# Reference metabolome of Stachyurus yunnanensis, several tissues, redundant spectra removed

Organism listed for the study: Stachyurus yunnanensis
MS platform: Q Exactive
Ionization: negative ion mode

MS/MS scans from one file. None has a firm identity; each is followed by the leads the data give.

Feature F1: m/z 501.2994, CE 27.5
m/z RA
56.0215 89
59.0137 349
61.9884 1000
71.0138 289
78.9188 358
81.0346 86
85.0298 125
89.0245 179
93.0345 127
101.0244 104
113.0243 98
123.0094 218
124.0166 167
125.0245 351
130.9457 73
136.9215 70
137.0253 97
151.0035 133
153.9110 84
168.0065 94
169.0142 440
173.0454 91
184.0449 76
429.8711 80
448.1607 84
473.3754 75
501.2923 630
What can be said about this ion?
Fragments with one fitting formula: 125.0245 C6H5O3-, 113.0243 C5H5O3-, 101.0244 C4H5O3-, 93.0345 C6H5O-, 89.0245 C3H5O3-, 85.0298 C4H5O2-, 81.0346 C5H5O-, 71.0138 C3H3O2-, 59.0137 C2H3O2-. Often a marker: 89.0245 (lactate); isomers are possible. No formula scored well. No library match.

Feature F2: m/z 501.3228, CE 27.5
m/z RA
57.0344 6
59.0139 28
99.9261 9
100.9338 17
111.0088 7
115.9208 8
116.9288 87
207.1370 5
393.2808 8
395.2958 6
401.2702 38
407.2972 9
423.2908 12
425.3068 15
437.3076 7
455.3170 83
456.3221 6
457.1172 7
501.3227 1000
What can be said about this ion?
Ion formula C30H45O6-; adduct and structure open.
Peak assignments: 501.3227 precursor; 455.3170 C29H43O4- loss of CH2O2; 437.3076 C29H41O3- loss of CH2O2 + H2O; 425.3068 C28H41O3- loss of C2H4O3; 423.2908 C28H39O3- loss of C2H6O3; 407.2972 C28H39O2- loss of C2H6O4; 401.2702 C25H37O4-; 395.2958 C27H39O2-; 393.2808 C27H37O2-; 111.0088 C5H3O3-; 59.0139 C2H3O2-; 57.0344 C3H5O-

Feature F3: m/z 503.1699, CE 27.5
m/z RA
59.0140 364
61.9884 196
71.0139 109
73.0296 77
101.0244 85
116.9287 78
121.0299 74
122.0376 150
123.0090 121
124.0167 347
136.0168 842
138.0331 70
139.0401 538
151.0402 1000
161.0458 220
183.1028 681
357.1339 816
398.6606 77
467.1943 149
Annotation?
Precursor loses HCl to 467.1943. Fragments with one fitting formula: 161.0458 C6H9O5-, 139.0401 C7H7O3-, 101.0244 C4H5O3-, 73.0296 C3H5O2-, 71.0139 C3H3O2-, 59.0140 C2H3O2-. Often a marker: 161.0458 (hexose fragment); isomers are possible. No formula scored well. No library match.
